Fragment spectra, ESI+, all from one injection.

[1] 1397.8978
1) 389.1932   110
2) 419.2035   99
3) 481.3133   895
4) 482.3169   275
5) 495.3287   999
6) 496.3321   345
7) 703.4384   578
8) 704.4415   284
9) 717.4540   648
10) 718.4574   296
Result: Peaks explained: 495.3287 C35H43O2+, 481.3133 C34H41O2+. [M+Na]+ of C77H130O20; a weak lead is swinholide B, COC1CC(C)OC(CCC(C)C(O)C(C)C2OC(=O)C=CC(C)=CCC(O)CC3C=CCC(CC(OC)C(C)C(O)CC(O)C(C)C(C(C)C(O)C(C)CCC4CC(OC)CC(C)O4)OC(=O)C=CC(C)=CCC(O)CC4C=CCC(CC(OC)CC(O)CC(O)C2C)O4)O3)C1 or something close to it. Confidence 0.51. Eluted at 963 s.

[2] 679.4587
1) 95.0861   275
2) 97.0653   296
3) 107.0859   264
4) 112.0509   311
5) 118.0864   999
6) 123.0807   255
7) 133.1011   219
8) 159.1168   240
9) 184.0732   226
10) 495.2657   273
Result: By mass alone: 118.0864 C5H12NO2+, 112.0509 C4H6N3O+, 97.0653 C6H9O+. Eluted at 964 s.

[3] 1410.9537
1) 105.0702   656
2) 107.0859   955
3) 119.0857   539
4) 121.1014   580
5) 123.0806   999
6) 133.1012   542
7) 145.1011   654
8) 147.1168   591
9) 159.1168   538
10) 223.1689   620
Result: Ion formula probably C77H136NO21+. Another ion of the same compound would help confirm this. Confidence 0.75. Eluted at 965 s.

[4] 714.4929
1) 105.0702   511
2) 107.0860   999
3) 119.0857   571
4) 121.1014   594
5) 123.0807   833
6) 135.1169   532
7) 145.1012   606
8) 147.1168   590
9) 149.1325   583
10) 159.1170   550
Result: By mass alone: 145.1012 C11H13+, 123.0807 C8H11O+, 107.0860 C8H11+. Eluted at 960 s.

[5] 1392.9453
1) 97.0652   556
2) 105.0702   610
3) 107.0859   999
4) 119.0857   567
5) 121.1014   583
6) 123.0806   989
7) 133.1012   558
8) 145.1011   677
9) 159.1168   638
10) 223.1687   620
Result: Assigned ions: 159.1168 C12H15+, 145.1011 C11H13+, 123.0806 C8H11O+, 121.1014 C9H13+, 107.0859 C8H11+, 105.0702 C8H9+. Likely formula C77H130O20 ([M+NH4]+, ion C77H134NO20+). Confidence 0.75. Eluted at 961 s.

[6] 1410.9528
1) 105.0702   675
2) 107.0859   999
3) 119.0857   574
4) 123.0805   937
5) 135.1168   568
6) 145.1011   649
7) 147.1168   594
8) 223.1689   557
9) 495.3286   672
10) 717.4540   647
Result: Ion formula probably C77H136NO21+. Another ion of the same compound would help confirm this. Confidence 0.71. Eluted at 959 s.

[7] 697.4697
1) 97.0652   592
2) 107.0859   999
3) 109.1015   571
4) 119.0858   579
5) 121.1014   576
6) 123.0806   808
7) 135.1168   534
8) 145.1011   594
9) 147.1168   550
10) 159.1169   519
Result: By mass alone: 145.1011 C11H13+, 107.0859 C8H11+, 97.0652 C6H9O+. Eluted at 965 s.

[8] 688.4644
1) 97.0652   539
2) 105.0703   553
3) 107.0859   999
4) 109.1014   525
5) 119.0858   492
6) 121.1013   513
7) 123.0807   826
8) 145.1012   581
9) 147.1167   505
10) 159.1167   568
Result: By mass alone: 159.1167 C12H15+, 145.1012 C11H13+, 107.0859 C8H11+. Ranked ion formulas (unconfirmed): C36H66NO11+, score 0.22. Eluted at 964 s.

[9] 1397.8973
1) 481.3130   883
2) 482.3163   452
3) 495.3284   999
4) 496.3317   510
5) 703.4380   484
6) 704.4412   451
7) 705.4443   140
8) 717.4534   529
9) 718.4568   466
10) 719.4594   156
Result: Peaks explained: 495.3284 C35H43O2+, 481.3130 C34H41O2+. [M+Na]+ of C77H130O20; a weak lead is swinholide B, COC1CC(C)OC(CCC(C)C(O)C(C)C2OC(=O)C=CC(C)=CCC(O)CC3C=CCC(CC(OC)C(C)C(O)CC(O)C(C)C(C(C)C(O)C(C)CCC4CC(OC)CC(C)O4)OC(=O)C=CC(C)=CCC(O)CC4C=CCC(CC(OC)CC(O)CC(O)C2C)O4)O3)C1 or something close to it. Confidence 0.51. Eluted at 965 s.

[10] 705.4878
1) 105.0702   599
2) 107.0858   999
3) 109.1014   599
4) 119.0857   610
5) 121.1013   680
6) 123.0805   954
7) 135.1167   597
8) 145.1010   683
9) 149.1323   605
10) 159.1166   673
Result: By mass alone: 121.1013 C9H13+, 119.0857 C9H11+, 107.0858 C8H11+. Eluted at 965 s.

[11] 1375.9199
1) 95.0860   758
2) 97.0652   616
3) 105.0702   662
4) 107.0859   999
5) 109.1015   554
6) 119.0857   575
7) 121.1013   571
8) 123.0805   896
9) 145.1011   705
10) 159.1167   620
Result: Fragments: 123.0805 C8H11O+, 107.0859 C8H11+, 95.0860 C7H11+. [M+H]+ of C77H130O20; a weak lead is Swinholide B, COC1CC(O)CC(O)C(C)C(C(C)C(O)C(C)CCC2CC(OC)CC(C)O2)OC(=O)C=CC(C)=CCC(O)CC2CC=CC(CC(OC)C(C)C(O)CC(O)C(C)C(C(C)C(O)C(C)CCC3CC(OC)CC(C)O3)OC(=O)C=CC(C)=CCC(O)CC3CC=CC(C1)O3)O2 or something close to it. Confidence 0.51. Eluted at 961 s.

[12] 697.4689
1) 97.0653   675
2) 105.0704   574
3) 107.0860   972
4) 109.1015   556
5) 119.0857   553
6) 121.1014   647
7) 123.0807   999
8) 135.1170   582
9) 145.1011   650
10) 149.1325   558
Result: By mass alone: 123.0807 C8H11O+, 107.0860 C8H11+, 97.0653 C6H9O+. Ranked ion formulas (unconfirmed): C42H65O8+, score 0.19. Eluted at 963 s.

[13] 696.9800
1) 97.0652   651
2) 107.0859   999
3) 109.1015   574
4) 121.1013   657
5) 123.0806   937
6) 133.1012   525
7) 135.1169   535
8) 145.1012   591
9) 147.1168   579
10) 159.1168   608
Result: Main product ions: 123.0806 C8H11O+, 107.0859 C8H11+. Ion formula probably C28H19BrNaO15+. Eluted at 963 s.

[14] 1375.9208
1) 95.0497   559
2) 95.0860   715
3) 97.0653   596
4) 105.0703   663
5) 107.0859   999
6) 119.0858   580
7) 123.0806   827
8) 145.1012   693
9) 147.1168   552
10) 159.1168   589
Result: Peaks explained: 123.0806 C8H11O+, 107.0859 C8H11+. [M+H]+ of C77H130O20; a weak lead is Swinholide B, COC1CC(O)CC(O)C(C)C(C(C)C(O)C(C)CCC2CC(OC)CC(C)O2)OC(=O)C=CC(C)=CCC(O)CC2CC=CC(CC(OC)C(C)C(O)CC(O)C(C)C(C(C)C(O)C(C)CCC3CC(OC)CC(C)O3)OC(=O)C=CC(C)=CCC(O)CC3CC=CC(C1)O3)O2 or something close to it. Confidence 0.51. Eluted at 963 s.

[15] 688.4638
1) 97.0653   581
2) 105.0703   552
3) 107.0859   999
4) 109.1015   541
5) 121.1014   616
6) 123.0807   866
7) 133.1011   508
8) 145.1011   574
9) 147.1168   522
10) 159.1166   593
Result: By mass alone: 121.1014 C9H13+, 107.0859 C8H11+, 97.0653 C6H9O+. Eluted at 959 s.

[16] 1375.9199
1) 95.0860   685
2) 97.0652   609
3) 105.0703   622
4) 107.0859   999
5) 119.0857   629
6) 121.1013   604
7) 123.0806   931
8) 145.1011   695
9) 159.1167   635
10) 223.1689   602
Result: [M+H]+ of C77H130O20; a weak lead is Swinholide B, COC1CC(O)CC(O)C(C)C(C(C)C(O)C(C)CCC2CC(OC)CC(C)O2)OC(=O)C=CC(C)=CCC(O)CC2CC=CC(CC(OC)C(C)C(O)CC(O)C(C)C(C(C)C(O)C(C)CCC3CC(OC)CC(C)O3)OC(=O)C=CC(C)=CCC(O)CC3CC=CC(C1)O3)O2 or something close to it. Confidence 0.51. Eluted at 961 s.

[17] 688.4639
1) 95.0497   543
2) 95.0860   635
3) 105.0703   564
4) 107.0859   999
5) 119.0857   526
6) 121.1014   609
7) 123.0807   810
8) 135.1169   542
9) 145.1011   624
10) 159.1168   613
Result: By mass alone: 145.1011 C11H13+, 107.0859 C8H11+, 95.0860 C7H11+. Eluted at 963 s.

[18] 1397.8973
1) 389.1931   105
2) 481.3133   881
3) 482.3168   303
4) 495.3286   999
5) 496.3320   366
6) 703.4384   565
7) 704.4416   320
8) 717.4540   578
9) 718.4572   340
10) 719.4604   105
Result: Fragments: 495.3286 C35H43O2+, 389.1931 C29H25O+. [M+Na]+ of C77H130O20; a weak lead is swinholide B, COC1CC(C)OC(CCC(C)C(O)C(C)C2OC(=O)C=CC(C)=CCC(O)CC3C=CCC(CC(OC)C(C)C(O)CC(O)C(C)C(C(C)C(O)C(C)CCC4CC(OC)CC(C)O4)OC(=O)C=CC(C)=CCC(O)CC4C=CCC(CC(OC)CC(O)CC(O)C2C)O4)O3)C1 or something close to it. Confidence 0.51. Eluted at 961 s.

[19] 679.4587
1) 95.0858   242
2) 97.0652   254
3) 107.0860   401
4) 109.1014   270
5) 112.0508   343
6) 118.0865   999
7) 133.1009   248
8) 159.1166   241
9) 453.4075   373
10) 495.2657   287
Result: By mass alone: 118.0865 C5H12NO2+, 112.0508 C4H6N3O+, 107.0860 C8H11+. Eluted at 964 s.

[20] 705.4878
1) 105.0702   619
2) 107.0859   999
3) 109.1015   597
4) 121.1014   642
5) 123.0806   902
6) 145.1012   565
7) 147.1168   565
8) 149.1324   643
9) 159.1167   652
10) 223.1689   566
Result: By mass alone: 149.1324 C11H17+, 121.1014 C9H13+, 107.0859 C8H11+. Eluted at 965 s.

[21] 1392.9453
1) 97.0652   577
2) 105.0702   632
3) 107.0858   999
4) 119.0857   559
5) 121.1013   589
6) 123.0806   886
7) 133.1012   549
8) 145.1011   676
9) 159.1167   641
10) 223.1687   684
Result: Likely formula C77H130O20 ([M+NH4]+, ion C77H134NO20+). Confidence 0.75. Eluted at 961 s.

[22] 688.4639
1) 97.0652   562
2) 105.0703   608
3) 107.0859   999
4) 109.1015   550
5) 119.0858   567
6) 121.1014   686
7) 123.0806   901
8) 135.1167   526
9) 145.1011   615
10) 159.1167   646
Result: By mass alone: 159.1167 C12H15+, 121.1014 C9H13+, 107.0859 C8H11+. Eluted at 961 s.

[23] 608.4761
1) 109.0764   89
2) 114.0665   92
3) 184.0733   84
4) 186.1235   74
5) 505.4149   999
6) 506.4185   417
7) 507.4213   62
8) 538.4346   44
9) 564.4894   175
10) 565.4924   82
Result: Mass differences fit CO2 to 564.4894. By mass alone: 114.0665 C4H8N3O+, 109.0764 C6H9N2+. Eluted at 960 s.

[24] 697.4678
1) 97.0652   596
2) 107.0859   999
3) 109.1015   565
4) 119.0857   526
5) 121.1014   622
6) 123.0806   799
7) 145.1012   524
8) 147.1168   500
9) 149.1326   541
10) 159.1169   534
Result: By mass alone: 121.1014 C9H13+, 107.0859 C8H11+, 97.0652 C6H9O+. Ranked ion formulas (unconfirmed): C42H65O8+, score 0.66. The first would be C42H64O8 as [M+H]+. Eluted at 962 s.

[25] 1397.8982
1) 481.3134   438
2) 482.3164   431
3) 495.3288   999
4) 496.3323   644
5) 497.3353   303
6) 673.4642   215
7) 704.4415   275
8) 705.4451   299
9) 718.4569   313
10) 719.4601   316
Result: [M+Na]+ of C77H130O20; a weak lead is swinholide B, COC1CC(C)OC(CCC(C)C(O)C(C)C2OC(=O)C=CC(C)=CCC(O)CC3C=CCC(CC(OC)C(C)C(O)CC(O)C(C)C(C(C)C(O)C(C)CCC4CC(OC)CC(C)O4)OC(=O)C=CC(C)=CCC(O)CC4C=CCC(CC(OC)CC(O)CC(O)C2C)O4)O3)C1 or something close to it. This scan alone may not settle the call. Confidence 0.50. Eluted at 959 s.

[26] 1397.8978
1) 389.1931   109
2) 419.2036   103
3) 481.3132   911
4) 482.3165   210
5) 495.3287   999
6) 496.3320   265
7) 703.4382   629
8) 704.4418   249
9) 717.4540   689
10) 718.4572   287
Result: Fragments: 495.3287 C35H43O2+, 481.3132 C34H41O2+. [M+Na]+ of C77H130O20; a weak lead is swinholide B, COC1CC(C)OC(CCC(C)C(O)C(C)C2OC(=O)C=CC(C)=CCC(O)CC3C=CCC(CC(OC)C(C)C(O)CC(O)C(C)C(C(C)C(O)C(C)CCC4CC(OC)CC(C)O4)OC(=O)C=CC(C)=CCC(O)CC4C=CCC(CC(OC)CC(O)CC(O)C2C)O4)O3)C1 or something close to it. Eluted at 963 s.

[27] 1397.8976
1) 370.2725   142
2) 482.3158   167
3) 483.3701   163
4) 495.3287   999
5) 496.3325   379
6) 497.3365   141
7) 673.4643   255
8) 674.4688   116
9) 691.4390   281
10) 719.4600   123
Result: [M+Na]+ of C77H130O20; a weak lead is swinholide B, COC1CC(C)OC(CCC(C)C(O)C(C)C2OC(=O)C=CC(C)=CCC(O)CC3C=CCC(CC(OC)C(C)C(O)CC(O)C(C)C(C(C)C(O)C(C)CCC4CC(OC)CC(C)O4)OC(=O)C=CC(C)=CCC(O)CC4C=CCC(CC(OC)CC(O)CC(O)C2C)O4)O3)C1 or something close to it. This scan alone may not settle the call. Confidence 0.50. Eluted at 960 s.

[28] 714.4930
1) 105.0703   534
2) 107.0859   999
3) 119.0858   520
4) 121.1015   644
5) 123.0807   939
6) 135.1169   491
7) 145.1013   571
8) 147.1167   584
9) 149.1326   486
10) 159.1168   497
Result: Ranked ion formulas (unconfirmed): C42H68NO8+, score 0.74. The first would be C42H67NO8 as [M+H]+. Under C42H68NO8+: fragments: 147.1167 C11H15+, 145.1013 C11H13+, 123.0807 C8H11O+, 121.1015 C9H13+, 107.0859 C8H11+, 105.0703 C8H9+. Eluted at 962 s.

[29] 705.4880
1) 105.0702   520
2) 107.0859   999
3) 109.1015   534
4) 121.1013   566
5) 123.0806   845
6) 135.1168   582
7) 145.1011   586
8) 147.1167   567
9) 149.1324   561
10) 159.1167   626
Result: By mass alone: 145.1011 C11H13+, 135.1168 C10H15+, 107.0859 C8H11+. Eluted at 964 s.

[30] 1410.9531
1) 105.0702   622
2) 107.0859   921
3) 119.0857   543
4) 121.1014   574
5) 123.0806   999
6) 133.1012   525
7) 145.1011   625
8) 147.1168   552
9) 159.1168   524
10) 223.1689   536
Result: Ion formula probably C77H136NO21+. Another ion of the same compound would help confirm this. Confidence 0.73. Eluted at 962 s.

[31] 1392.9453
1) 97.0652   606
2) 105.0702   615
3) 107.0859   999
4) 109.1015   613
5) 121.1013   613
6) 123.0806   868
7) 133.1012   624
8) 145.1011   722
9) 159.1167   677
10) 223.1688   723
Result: Assigned ions: 159.1167 C12H15+, 145.1011 C11H13+, 123.0806 C8H11O+, 107.0859 C8H11+. Likely formula C77H130O20 ([M+NH4]+, ion C77H134NO20+). Confidence 0.75. Eluted at 963 s.

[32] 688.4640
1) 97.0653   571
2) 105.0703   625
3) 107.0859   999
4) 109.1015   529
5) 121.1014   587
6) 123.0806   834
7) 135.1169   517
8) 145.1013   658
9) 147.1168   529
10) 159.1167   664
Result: Ranked ion formulas (unconfirmed): C36H66NO11+, score 0.50. The first would be C36H62O11 as [M+NH4]+. Under C36H66NO11+: fragment formulas: 159.1167 C12H15+, 145.1013 C11H13+, 123.0806 C8H11O+, 121.1014 C9H13+, 107.0859 C8H11+, 105.0703 C8H9+. Eluted at 960 s.

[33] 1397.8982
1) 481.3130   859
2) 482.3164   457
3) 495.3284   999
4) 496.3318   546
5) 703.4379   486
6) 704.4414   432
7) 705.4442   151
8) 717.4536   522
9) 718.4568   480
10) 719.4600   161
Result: Main product ions: 495.3284 C35H43O2+, 481.3130 C34H41O2+. [M+Na]+ of C77H130O20; a weak lead is swinholide B, COC1CC(C)OC(CCC(C)C(O)C(C)C2OC(=O)C=CC(C)=CCC(O)CC3C=CCC(CC(OC)C(C)C(O)CC(O)C(C)C(C(C)C(O)C(C)CCC4CC(OC)CC(C)O4)OC(=O)C=CC(C)=CCC(O)CC4C=CCC(CC(OC)CC(O)CC(O)C2C)O4)O3)C1 or something close to it. Confidence 0.51. Eluted at 958 s.

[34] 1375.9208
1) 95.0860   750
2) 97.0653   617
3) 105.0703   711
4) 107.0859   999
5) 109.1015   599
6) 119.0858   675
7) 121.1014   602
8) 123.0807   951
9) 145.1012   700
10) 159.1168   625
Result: Assigned ions: 123.0807 C8H11O+, 107.0859 C8H11+, 95.0860 C7H11+. [M+H]+ of C77H130O20; a weak lead is Swinholide B, COC1CC(O)CC(O)C(C)C(C(C)C(O)C(C)CCC2CC(OC)CC(C)O2)OC(=O)C=CC(C)=CCC(O)CC2CC=CC(CC(OC)C(C)C(O)CC(O)C(C)C(C(C)C(O)C(C)CCC3CC(OC)CC(C)O3)OC(=O)C=CC(C)=CCC(O)CC3CC=CC(C1)O3)O2 or something close to it. Confidence 0.51. Eluted at 963 s.

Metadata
Species: Theonella swinhoei
Mass spectrometer: Q Exactive
Preparation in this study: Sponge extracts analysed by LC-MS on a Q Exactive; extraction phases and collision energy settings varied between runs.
Material: sponge tissue
Study: Theonella swinhoei (white chemotype)
